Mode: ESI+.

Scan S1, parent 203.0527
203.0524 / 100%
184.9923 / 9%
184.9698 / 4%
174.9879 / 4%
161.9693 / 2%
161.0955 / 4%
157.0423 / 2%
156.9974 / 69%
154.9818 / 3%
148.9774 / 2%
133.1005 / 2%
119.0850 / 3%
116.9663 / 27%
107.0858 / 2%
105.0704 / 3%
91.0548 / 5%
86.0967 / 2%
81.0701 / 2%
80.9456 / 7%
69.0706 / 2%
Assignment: Ion formula probably C6H12NaO6+. This ion alone may not settle the call. RT 156 s.

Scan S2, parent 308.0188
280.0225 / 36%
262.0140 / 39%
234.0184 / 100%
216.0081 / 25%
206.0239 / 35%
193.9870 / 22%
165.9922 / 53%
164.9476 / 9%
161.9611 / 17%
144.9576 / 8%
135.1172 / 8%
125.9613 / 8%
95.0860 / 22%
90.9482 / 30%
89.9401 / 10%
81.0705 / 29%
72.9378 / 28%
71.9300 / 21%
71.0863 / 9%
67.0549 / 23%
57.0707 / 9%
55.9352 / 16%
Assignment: Probably not a sample metabolite as such: iron adduct ion, FeC10H15NO5Na+. (p = 0.84). RT 157 s.

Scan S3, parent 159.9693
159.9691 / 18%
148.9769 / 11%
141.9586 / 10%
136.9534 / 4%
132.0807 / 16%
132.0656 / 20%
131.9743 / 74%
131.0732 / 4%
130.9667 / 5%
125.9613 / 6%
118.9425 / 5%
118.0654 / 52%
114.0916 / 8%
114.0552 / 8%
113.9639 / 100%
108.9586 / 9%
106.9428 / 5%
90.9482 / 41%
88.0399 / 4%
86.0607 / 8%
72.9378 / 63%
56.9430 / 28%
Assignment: Likely inorganic or metal-containing ion. (p = 0.80). RT 156 s.

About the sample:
Species: Homo sapiens
Study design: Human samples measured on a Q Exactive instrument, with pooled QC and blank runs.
Method: Q Exactive
Title: data grenoble-08-06-2020-blabla
